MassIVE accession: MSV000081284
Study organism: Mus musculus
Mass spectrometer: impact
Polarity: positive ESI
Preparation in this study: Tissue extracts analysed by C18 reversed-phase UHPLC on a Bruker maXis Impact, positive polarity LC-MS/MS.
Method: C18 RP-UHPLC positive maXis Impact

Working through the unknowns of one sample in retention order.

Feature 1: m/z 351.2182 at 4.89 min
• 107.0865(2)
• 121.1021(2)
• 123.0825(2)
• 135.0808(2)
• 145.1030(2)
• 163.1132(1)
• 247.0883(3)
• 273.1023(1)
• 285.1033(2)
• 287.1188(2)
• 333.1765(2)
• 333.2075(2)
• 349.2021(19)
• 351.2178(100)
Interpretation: Ion formula probably C20H31O5+.

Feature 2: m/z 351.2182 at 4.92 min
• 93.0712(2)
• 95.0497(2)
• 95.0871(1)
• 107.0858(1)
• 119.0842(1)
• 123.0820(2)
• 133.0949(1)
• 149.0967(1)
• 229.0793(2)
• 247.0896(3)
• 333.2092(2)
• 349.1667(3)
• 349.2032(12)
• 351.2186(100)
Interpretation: Ion formula probably C20H31O5+.

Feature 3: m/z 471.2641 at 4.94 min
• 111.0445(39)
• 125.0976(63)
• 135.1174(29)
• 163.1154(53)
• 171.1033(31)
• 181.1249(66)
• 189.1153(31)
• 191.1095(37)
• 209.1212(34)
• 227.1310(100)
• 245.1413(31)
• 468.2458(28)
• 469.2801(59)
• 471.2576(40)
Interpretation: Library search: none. No formula scored well. Small ions: 171.1033 C9H15O3+, 135.1174 C10H15+, 125.0976 C8H13O+.

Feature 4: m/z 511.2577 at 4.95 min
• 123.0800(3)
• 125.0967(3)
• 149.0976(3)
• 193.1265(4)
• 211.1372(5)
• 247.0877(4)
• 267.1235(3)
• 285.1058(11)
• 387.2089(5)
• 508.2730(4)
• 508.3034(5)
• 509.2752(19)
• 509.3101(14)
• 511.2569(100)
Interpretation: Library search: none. No formula scored well. Small ions: 149.0976 C10H13O+.

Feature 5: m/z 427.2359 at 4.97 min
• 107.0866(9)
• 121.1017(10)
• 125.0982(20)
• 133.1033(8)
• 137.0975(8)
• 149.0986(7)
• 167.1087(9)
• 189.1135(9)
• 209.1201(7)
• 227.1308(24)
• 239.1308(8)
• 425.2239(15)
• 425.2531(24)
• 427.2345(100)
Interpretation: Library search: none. No formula scored well. Small ions: 167.1087 C10H15O2+, 137.0975 C9H13O+, 121.1017 C9H13+, 107.0866 C8H11+.

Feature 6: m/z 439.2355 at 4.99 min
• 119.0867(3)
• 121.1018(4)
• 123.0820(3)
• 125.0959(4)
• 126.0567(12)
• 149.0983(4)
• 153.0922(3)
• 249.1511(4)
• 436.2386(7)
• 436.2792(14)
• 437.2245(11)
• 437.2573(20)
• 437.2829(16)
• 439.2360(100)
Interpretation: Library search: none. No formula scored well. Small ions: 126.0567 C6H8NO2+, 123.0820 C8H11O+, 121.1018 C9H13+, 119.0867 C9H11+.

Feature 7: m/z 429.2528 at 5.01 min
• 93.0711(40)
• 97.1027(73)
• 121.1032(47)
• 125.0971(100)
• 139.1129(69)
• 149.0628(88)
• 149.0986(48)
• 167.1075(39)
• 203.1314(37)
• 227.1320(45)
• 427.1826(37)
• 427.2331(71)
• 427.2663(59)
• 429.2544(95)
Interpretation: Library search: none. No formula scored well. Small ions: 139.1129 C9H15O+, 97.1027 C7H13+, 93.0711 C7H9+.

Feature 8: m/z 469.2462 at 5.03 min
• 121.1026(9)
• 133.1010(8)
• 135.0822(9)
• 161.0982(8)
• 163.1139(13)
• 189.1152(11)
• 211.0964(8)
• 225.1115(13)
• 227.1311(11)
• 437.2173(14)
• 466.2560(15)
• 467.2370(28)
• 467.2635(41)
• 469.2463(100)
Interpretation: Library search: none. No formula scored well. Small ions: 135.0822 C9H11O+, 121.1026 C9H13+.

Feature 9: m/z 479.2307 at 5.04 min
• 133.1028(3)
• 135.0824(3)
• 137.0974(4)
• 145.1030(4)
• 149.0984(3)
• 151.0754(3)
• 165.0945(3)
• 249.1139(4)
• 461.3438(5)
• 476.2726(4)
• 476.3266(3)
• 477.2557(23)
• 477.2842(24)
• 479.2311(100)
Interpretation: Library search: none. No formula scored well. Small ions: 145.1030 C11H13+, 137.0974 C9H13O+, 133.1028 C10H13+.

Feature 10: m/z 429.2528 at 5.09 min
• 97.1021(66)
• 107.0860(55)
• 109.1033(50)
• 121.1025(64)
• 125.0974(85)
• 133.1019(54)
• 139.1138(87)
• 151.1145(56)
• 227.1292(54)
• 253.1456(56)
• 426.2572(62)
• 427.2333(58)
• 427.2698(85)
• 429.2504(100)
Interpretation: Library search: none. No formula scored well. Small ions: 133.1019 C10H13+, 125.0974 C8H13O+, 121.1025 C9H13+, 107.0860 C8H11+, 97.1021 C7H13+.

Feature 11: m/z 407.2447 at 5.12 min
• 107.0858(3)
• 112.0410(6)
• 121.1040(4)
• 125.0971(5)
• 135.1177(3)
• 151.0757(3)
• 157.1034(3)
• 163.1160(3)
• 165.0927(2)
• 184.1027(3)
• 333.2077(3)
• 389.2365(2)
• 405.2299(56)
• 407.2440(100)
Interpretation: Ion formula probably C23H35O6+. A better scan would help confirm this.

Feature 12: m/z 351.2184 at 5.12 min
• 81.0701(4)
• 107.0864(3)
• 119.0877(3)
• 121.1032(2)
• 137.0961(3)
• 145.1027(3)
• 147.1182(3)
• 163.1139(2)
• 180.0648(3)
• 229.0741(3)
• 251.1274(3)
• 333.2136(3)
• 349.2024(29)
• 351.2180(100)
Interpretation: Ion formula probably C20H31O5+.

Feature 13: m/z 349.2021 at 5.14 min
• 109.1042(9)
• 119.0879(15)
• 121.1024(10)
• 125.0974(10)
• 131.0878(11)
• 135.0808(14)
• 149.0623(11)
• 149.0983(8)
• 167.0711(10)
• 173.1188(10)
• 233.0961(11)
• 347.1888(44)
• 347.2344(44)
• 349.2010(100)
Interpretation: Ion formula probably C20H29O5+. A better scan would help confirm this.

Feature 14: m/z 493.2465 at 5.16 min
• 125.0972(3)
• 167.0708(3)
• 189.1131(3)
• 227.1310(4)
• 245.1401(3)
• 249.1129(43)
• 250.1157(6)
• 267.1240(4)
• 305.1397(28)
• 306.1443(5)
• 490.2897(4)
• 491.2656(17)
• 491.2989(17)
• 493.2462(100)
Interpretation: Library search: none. No formula scored well. Small ions: 125.0972 C8H13O+.

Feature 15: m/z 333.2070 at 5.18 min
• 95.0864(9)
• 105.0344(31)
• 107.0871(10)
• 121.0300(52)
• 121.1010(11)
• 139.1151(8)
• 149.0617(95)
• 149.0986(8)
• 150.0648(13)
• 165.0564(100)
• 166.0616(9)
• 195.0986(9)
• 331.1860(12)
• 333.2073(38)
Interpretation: Likely formula C20H28O4 ([M+H]+, ion C20H29O4+). A better scan would help confirm this. Estimated probability 0.78.
